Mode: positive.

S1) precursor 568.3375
strong (>30%): 104.1067 [C5H14NO+] 184.0730 509.2643 [C25H43NaO7P+]
medium (5-30%): 86.0962 [C5H12N+] 146.9813 [C2H5NaO4P+] 568.3428
weak (<5%): 87.0438 [C4H7O2+] 162.9552
Ion formula probably C28H52NNaO7P+. RT 950 s.

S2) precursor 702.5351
strong (>30%): 89.0594 [C4H9O2+] 133.0855 [C6H13O3+]
medium (5-30%): 87.0438 [C4H7O2+] 177.1117 [C8H17O4+]
weak (<5%): 503.3069
Ion formula probably C35H76NO12+. RT 956 s.
Possible structures for C35H72O12 [M+NH4]+ (probability): CCCCCCCCCCCCCOCCOCCOCCOCCOCCOCCOCCOCCOCCOCCOCCO, p=0.41; none of these, p=0.59

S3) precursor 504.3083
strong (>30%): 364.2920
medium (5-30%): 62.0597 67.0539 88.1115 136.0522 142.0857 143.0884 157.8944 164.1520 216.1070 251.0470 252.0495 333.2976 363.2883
Ion formula probably C25H47NO7P+. RT 948 s.

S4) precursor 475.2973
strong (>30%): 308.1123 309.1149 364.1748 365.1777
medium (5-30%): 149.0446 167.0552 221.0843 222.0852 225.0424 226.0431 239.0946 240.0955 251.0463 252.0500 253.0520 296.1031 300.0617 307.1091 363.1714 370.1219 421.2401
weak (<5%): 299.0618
The ion is C28H44O4P+. This scan alone may not settle the call. Some main peaks are unassigned, so the spectrum may be mixed. RT 954 s.

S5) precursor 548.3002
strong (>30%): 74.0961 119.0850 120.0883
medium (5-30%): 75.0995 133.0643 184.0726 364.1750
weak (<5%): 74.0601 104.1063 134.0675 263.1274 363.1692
Small ions: 119.0850 C9H11+, 74.0961 C4H12N+. RT 953 s.

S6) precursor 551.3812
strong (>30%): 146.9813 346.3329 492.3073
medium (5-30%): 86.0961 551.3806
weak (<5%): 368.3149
Losses from the precursor: C3H9N to 492.3073. Small ions: 86.0961 C5H12N+. Commonly read as 86.0961 (leucine or isoleucine immonium), though other structures fit. RT 948 s.

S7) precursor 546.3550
strong (>30%): 104.1067 [C5H14NO+] 184.0731 [C5H15NO4P+]
medium (5-30%): 86.0961 [C5H12N+] 105.1100 119.0852 [C9H11+] 185.0765 529.3495
Likely the lipid LPC 20:3 (C28H52NO7P, [M+H]+). RT 949 s.

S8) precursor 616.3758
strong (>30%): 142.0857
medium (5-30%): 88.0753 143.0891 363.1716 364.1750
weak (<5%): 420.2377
Small ions: 142.0857 C7H12NO2+, 88.0753 C4H10NO+. RT 954 s.

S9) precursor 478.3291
strong (>30%): 86.0964 [C5H12N+] 478.3289 [C24H49NO6P+ precursor]
medium (5-30%): 124.9998 [C2H6O4P+] 163.0154 [C5H8O4P+] 181.0260 [C5H10O5P+] 419.2559 [C21H40O6P+]
weak (<5%): 71.0730 184.0732 [C5H15NO4P+]
Likely the lipid LPC 16:0 (C24H50NO7P, [M+H-H2O]+). RT 955 s.

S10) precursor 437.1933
strong (>30%): 437.1940 [C24H30NaO6+ precursor]
medium (5-30%): 98.9838 199.0362 [C10H8NaO3+]
weak (<5%): 123.1165 [C9H15+] 186.8624
Ion formula probably C24H30NaO6+. RT 946 s.

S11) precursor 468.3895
strong (>30%): 89.0594 133.0855 283.1745 [C12H27O7+] 284.1781
medium (5-30%): 90.0628 104.1065 134.0890 177.1116 178.1146 184.0728 195.1223 [C8H19O5+] 239.1479 [C10H23O6+]
C24H54NO7+; most likely C24H50O7 as [M+NH4]+. No structure assigned. RT 948 s.
Possible structures for C24H50O7 [M+NH4]+ (probability): Hexaethylene glycol monododecyl ether, CCCCCCCCCCCCOCCOCCOCCOCCOCCOCCO, p=0.16; CCCCCCCCCCC(C)OCCOCCOCCOCCOCCOCCO (in silico), p=0.06; CCCCCCCC(CCCC)OCCOCCOCCOCCOCCOCCO, p=0.06; CCCCCCCCCC(CC)OCCOCCOCCOCCOCCOCCO (in silico), p=0.03; none of these, p=0.69

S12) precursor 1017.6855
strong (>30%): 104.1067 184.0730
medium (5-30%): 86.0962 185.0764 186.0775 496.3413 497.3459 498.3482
Small ions: 104.1067 C5H14NO+, 86.0962 C5H12N+. Commonly read as 104.1067 (choline), though other structures fit. RT 956 s.

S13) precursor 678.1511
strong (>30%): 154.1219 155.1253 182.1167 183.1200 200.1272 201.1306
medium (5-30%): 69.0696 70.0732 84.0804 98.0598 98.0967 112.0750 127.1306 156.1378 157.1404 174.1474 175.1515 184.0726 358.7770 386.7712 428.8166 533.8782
Small ions: 156.1378 C9H18NO+, 154.1219 C9H16NO+, 112.0750 C6H10NO+, 98.0967 C6H12N+, 98.0598 C5H8NO+, 84.0804 C5H10N+, 69.0696 C5H9+. RT 952 s.

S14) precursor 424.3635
strong (>30%): 89.0594 133.0856 239.1486 [C10H23O6+]
medium (5-30%): 151.0960 [C6H15O4+] 177.1116 195.1222 [C8H19O5+]
weak (<5%): 57.0697 [C4H9+] 71.0853 [C5H11+] 85.1009 [C6H13+]
Likely Laureth-5, CCCCCCCCCCCCOCCOCCOCCOCCOCCO or a close isomer (C22H46O6, [M+NH4]+). Likely class: Organooxygen compounds. RT 952 s.
Possible structures for C22H46O6 [M+NH4]+ (probability): Laureth-5, CCCCCCCCCCCCOCCOCCOCCOCCOCCO, p=0.49; CCCCCCCCCCC(C)OCCOCCOCCOCCOCCO, p=0.17; CCCCCCCCCC(CC)OCCOCCOCCOCCOCCO, p=0.09; CCCCCCCC(CCCC)OCCOCCOCCOCCOCCO, p=0.04; none of these, p=0.21

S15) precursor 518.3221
strong (>30%): 104.1064 [C5H14NO+] 146.9811 [C2H5NaO4P+] 314.2763 460.2508
medium (5-30%): 86.0960 [C5H12N+] 102.1274 [C6H16N+] 105.1099 147.9845 184.0728 299.0606 313.2731 [C19H37O3+] 459.2468 [C21H41NaO7P+]
weak (<5%): 87.0996
Tentatively the lipid LPC 16:0 (C24H50NO7P, [M+Na]+). RT 949 s.

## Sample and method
Organism or sample type: Homo sapiens
MS platform: Orbitrap Eclipse
Study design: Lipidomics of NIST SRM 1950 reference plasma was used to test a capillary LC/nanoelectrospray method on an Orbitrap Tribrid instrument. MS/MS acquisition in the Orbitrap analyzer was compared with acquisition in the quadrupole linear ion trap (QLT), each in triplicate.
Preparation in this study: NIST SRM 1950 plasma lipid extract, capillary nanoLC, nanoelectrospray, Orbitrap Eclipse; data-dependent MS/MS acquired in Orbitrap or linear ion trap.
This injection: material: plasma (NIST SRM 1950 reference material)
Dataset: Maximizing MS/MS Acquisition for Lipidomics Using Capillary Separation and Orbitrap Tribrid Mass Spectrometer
Tags: lipidomics, nanoLC, tribrid instrument
Accession: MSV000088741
